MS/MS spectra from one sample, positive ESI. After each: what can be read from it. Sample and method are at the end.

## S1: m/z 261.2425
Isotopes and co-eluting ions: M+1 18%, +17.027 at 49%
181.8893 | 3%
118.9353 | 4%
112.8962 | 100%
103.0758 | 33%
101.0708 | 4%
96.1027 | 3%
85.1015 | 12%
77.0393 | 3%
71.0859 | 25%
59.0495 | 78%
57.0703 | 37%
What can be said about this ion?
Likely formula C15H32O3 ([M+H]+, ion C15H33O3+). Confidence 0.96. tR 1305 s. Collision energy 35.
Candidates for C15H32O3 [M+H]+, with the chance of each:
- 1-[2-(2-methoxyethoxy)ethoxy]decane, CCCCCCCCCCOCCOCCOC (0.45)
- other (0.55)
Assigned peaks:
- 57.0703 C4H9+
- 59.0495 C3H7O+
- 71.0859 C5H11+ loss of C10H22O3
- 85.1015 C6H13+ loss of C9H20O3
- 103.0758 C5H11O2+ loss of C10H22O

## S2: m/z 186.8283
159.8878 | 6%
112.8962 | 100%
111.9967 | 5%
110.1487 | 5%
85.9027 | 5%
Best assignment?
Likely inorganic or metal-containing ion. Confidence 0.65. tR 1304 s. Collision energy 35.

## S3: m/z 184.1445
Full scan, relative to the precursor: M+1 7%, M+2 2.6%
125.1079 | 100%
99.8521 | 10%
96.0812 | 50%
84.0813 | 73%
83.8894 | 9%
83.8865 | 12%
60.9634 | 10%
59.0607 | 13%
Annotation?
Tentative composition C9H18N3O+. Confidence 0.82. tR 1303 s. Collision energy 35.
Assigned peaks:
- 59.0607 C2H7N2+ loss of C7H11NO
- 84.0813 C5H10N+ loss of C4H8N2O
- 96.0812 C6H10N+ loss of C3H8N2O
- 125.1079 C7H13N2+ loss of C2H5NO

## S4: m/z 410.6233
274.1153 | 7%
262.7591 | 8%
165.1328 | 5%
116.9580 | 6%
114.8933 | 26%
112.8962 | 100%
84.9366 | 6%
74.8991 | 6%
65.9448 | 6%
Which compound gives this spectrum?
Likely inorganic or metal-containing ion. This scan alone may not settle the call. Confidence 0.78. tR 1303 s. Collision energy 35.

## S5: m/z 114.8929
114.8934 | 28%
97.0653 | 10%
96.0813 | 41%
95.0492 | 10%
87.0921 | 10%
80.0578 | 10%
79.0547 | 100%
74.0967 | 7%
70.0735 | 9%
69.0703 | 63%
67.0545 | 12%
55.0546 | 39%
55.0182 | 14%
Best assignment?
Unassigned. tR 1306 s. Collision energy 35.

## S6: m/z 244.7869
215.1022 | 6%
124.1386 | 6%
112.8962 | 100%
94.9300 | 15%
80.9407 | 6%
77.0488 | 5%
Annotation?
Likely inorganic or metal-containing ion. This scan alone may not settle the call. Confidence 0.78. tR 1304 s. Collision energy 35.

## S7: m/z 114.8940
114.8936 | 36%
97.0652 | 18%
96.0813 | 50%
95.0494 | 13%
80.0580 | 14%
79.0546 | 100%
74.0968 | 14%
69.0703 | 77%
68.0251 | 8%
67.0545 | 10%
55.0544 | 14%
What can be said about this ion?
No annotation. tR 1303 s. Collision energy 35.

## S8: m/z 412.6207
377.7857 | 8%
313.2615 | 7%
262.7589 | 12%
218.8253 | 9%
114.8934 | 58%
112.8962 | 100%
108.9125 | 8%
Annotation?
Likely inorganic or metal-containing ion. This scan alone may not settle the call. Confidence 0.78. tR 1304 s. Collision energy 35.

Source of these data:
Source: Vibrio cholerae
Instrument: Thermo Fusion Orbitrap
Material: bacterial cells
Strain: N16961 background
Method: hilic pos
Genotype: wild type
Sample metadata: sample source: Bacterial origin
Study: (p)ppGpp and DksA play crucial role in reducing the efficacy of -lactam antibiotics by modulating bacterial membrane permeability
